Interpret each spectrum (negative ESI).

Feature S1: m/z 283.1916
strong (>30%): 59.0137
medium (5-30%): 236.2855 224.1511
Composition C16H27O4-; not identified further. A better scan would help confirm this. The spectrum may be mixed. Retention time: 0.7 min. CE 30.

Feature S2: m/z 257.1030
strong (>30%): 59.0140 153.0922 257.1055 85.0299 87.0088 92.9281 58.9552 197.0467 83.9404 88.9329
Fragment formulas: 153.0922 C9H13O2-, 87.0088 C3H3O3-, 85.0299 C4H5O2-, 59.0140 C2H3O2-. Tentative composition C12H17O6-. The spectrum may be mixed. Retention time: 0.7 min. CE 30.

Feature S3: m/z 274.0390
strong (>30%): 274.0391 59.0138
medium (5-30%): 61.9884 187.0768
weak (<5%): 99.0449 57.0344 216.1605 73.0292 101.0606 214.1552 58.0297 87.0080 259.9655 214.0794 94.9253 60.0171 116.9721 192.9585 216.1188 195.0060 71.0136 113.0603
Ranked ion formulas (unconfirmed): C10H12NO6S- 0.72. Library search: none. The spectrum may be mixed. Retention time: 0.7 min. CE 30.

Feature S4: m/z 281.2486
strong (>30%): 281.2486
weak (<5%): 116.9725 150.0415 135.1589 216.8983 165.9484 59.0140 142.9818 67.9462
Composition C18H33O2-; not identified further. A better scan would help confirm this. Retention time: 0.7 min. CE 30.

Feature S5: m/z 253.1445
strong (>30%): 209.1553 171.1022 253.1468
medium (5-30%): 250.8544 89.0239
Precursor loses CO2 to 209.1553. Peaks explained: 209.1553 C13H21O2-, 171.1022 C9H15O3-. Likely formula C14H22O4 ([M-H]-, ion C14H21O4-). The spectrum may be mixed. Retention time: 0.7 min. CE 30.
Chance of each structure for C14H22O4 [M-H]-: C=C1C(=O)OC(CCCCCCCC)C1C(=O)O: 0.26; 4-methyl-2-octyl-5-oxo-2H-furan-3-carboxylic acid, CCCCCCCCC1OC(=O)C(C)=C1C(=O)O: 0.04; not listed: 0.70

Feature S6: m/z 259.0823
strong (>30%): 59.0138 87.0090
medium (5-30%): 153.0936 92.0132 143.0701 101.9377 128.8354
Composition C11H15O7-; not identified further. A better scan would help confirm this. The spectrum may be mixed. Retention time: 0.7 min. CE 30.

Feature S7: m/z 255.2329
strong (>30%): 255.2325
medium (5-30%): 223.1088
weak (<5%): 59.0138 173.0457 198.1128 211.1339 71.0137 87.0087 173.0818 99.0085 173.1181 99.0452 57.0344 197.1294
Main product ions: 99.0452 C5H7O2-, 71.0137 C3H3O2-, 59.0138 C2H3O2-, 57.0344 C3H5O-. Likely formula C16H32O2 ([M-H]-, ion C16H31O2-). Retention time: 0.7 min. CE 30.

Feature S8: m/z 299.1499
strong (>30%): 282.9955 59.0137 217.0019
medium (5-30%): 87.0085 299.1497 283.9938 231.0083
Tentative composition C15H23O6-. This ion alone may not settle the call. The spectrum may be mixed. Retention time: 0.7 min. CE 30.

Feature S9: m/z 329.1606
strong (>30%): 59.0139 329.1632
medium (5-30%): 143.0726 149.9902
Tentative composition C16H25O7-. A better scan would help confirm this. Retention time: 0.7 min. CE 30.

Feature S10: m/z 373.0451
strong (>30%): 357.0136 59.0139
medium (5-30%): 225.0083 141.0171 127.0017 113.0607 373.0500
Formula: undetermined. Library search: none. The spectrum may be mixed. Retention time: 0.8 min. CE 30.

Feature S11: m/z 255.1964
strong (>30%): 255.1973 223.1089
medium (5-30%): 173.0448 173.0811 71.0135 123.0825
Tentative composition C15H27O3-. A better scan would help confirm this. The spectrum may be mixed. Retention time: 0.7 min. CE 30.

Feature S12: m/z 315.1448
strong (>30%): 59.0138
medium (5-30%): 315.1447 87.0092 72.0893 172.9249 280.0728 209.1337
Composition C15H23O7-; not identified further. A better scan would help confirm this. The spectrum may be mixed. Retention time: 0.7 min. CE 30.

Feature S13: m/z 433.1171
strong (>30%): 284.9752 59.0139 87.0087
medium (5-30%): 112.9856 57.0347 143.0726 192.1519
Formula: undetermined. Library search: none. The spectrum may be mixed. Retention time: 0.7 min. CE 30.

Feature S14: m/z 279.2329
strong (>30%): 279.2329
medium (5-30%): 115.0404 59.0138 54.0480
Composition C18H31O2-; not identified further. A better scan would help confirm this. The spectrum may be mixed. Retention time: 0.7 min. CE 30.

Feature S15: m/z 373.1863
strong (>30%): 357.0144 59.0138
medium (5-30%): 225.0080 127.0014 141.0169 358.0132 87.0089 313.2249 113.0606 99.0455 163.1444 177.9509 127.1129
Tentative composition C18H29O8-. A better scan would help confirm this. Some main peaks are unassigned, so the spectrum may be mixed. The spectrum may be mixed. Retention time: 0.7 min. CE 30.

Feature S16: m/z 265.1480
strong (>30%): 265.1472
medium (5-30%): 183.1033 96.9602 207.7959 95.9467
Tentatively Dodecyl sulfate, CCCCCCCCCCCCOS(=O)(=O)O or a related isomer (C12H26O4S, [M-H]-). A better scan would help confirm this. The spectrum may be mixed. Retention time: 0.8 min. CE 30.
Chance of each structure for C12H26O4S [M-H]-: Dodecyl sulfate, CCCCCCCCCCCCOS(=O)(=O)O: 0.52; not listed: 0.48

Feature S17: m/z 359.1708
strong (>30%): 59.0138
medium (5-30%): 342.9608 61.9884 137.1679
Tentative composition C17H27O8-. The spectrum may be mixed. Retention time: 0.7 min. CE 30.

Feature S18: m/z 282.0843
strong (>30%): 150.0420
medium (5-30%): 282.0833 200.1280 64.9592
Precursor loses C5H8O4 to 150.0420. Likely formula C10H13N5O5 ([M-H]-, ion C10H12N5O5-). A better scan would help confirm this. The spectrum may be mixed. Retention time: 0.7 min. CE 30.
Chance of each structure for C10H13N5O5 [M-H]-: Guanosine, Nc1nc2c(ncn2C2OC(CO)C(O)C2O)c(=O)[nH]1: 0.11; Crotonoside, Nc1nc(O)nc2c1ncn2C1OC(CO)C(O)C1O: 0.06; 9-pentofuranosyl-9H-purin-6-amine 1-oxide, N=c1c2ncn(C3OC(CO)C(O)C3O)c2ncn1O: 0.04; not listed: 0.79

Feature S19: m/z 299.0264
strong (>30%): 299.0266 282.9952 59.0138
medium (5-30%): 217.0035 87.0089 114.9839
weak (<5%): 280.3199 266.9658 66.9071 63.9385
Ranked ion formulas (unconfirmed): C9H7N4O8- 0.54. The first would be C9H8N4O8 as [M-H]-. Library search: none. Retention time: 0.7 min. CE 30.

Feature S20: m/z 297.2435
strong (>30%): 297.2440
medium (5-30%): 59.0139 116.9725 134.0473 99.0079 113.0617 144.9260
Tentative composition C18H33O3-. A better scan would help confirm this. The spectrum may be mixed. Retention time: 0.7 min. CE 30.

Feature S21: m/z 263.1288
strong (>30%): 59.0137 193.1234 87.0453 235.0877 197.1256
Composition C15H19O4-; not identified further. A better scan would help confirm this. Retention time: 0.8 min. CE 30.

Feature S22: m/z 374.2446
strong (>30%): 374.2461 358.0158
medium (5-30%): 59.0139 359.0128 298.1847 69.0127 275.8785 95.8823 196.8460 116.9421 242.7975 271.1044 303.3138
Tentative composition C21H32N3O3-. This ion alone may not settle the call. Some main peaks are unassigned, so the spectrum may be mixed. The spectrum may be mixed. Retention time: 0.7 min. CE 30.

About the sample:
Instrument: Thermo Orbitrap ID-X Tribrid
Run type: pooled QC
Method: negative mode lipidomics, C18
Run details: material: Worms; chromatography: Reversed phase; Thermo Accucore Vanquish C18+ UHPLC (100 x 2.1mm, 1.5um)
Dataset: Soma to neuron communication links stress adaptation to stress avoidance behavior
